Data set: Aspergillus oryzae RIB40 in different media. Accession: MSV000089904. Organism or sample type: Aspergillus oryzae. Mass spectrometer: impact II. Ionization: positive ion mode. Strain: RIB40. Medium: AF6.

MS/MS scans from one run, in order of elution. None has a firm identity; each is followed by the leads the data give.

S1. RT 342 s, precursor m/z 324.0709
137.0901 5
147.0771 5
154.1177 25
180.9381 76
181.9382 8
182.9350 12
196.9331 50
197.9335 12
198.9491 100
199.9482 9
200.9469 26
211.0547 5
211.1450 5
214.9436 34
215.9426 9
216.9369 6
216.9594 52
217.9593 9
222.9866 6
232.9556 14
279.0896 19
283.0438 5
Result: Reads as inorganic or metal-containing ion. (p = 0.65)

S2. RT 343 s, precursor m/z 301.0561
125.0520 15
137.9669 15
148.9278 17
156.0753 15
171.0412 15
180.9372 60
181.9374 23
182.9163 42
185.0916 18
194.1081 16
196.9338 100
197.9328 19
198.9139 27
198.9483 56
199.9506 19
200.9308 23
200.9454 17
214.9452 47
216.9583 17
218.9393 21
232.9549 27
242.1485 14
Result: Reads as inorganic or metal-containing ion. (p = 0.65)

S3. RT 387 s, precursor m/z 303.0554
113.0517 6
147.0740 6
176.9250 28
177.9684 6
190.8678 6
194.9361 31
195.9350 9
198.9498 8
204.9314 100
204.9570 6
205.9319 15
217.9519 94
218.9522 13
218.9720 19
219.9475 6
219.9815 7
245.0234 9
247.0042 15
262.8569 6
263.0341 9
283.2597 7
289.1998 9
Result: Reads as inorganic or metal-containing ion. (p = 0.80)

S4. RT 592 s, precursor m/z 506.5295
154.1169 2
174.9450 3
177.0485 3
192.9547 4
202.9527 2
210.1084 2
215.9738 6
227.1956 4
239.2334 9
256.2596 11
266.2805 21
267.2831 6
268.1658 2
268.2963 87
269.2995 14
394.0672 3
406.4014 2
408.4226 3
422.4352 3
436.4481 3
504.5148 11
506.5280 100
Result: Best ion formula, uncertain: C34H68NO+. Some main peaks are unassigned, so the spectrum may be mixed.

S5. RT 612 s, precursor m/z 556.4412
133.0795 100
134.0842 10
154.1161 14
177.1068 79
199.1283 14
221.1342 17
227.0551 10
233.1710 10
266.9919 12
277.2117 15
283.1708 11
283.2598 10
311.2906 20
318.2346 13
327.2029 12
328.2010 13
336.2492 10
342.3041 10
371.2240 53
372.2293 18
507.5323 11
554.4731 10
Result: Best ion formula, uncertain: C28H62NO9+. This scan alone may not settle the call. Some main peaks are unassigned, so the spectrum may be mixed.

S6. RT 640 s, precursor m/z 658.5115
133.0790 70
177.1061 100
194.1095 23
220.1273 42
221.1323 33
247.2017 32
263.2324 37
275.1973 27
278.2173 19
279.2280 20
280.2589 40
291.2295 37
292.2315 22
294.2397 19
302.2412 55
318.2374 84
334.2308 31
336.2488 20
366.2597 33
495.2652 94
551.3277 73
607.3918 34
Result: Best ion formula, uncertain: C33H72NO11+. This spectrum alone may not be enough to confirm it. Some main peaks are unassigned, so the spectrum may be mixed.

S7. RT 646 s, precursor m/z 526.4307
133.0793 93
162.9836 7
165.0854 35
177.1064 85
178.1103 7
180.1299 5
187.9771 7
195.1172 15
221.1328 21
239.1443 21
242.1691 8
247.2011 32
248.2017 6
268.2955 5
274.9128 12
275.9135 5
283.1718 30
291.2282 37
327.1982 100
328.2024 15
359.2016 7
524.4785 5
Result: Composition C27H60NO8+; not identified further. This scan alone may not settle the call. Some main peaks are unassigned, so the spectrum may be mixed.

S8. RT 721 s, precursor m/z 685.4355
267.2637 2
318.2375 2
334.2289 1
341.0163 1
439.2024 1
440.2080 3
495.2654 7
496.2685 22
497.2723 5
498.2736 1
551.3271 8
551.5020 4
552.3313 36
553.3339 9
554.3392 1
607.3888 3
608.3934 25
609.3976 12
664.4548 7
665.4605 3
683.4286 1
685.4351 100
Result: Ion C42H63NaO4P+, likely [M+Na]+ of C42H63O4P; structure open.
